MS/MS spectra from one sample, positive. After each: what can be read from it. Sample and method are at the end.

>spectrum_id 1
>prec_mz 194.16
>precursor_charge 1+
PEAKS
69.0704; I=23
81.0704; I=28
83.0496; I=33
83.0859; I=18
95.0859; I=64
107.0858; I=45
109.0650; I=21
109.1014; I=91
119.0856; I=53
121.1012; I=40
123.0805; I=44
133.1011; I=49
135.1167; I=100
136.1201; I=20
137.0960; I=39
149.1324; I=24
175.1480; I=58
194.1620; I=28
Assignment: Formula: undetermined. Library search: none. Observed at 180 s.

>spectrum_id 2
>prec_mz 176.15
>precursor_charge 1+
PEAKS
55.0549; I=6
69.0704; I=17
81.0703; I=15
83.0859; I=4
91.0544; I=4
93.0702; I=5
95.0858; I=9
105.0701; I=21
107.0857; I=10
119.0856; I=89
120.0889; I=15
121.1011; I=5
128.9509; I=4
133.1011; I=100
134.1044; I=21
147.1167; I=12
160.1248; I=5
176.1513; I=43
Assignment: Formula: undetermined. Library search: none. Observed at 180 s.

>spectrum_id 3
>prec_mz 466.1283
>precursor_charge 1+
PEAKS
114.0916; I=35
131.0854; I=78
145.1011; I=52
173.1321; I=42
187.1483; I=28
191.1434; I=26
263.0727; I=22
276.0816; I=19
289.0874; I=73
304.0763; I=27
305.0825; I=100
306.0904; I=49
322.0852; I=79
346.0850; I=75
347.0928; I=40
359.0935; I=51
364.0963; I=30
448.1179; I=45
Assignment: Low-mass fragments fit 173.1321 C13H17+, 145.1011 C11H13+, 131.0854 C10H11+, 114.0916 C6H12NO+. Formula: undetermined. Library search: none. Observed at 182 s.

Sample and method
Species: Euphorbiaceae
Acquired on: Q-Exactive Plus
Preparation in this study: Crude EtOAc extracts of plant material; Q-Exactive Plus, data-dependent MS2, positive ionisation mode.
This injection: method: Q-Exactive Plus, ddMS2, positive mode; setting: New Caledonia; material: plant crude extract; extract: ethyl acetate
Title: New Caledonian Euphorbiaceae part1
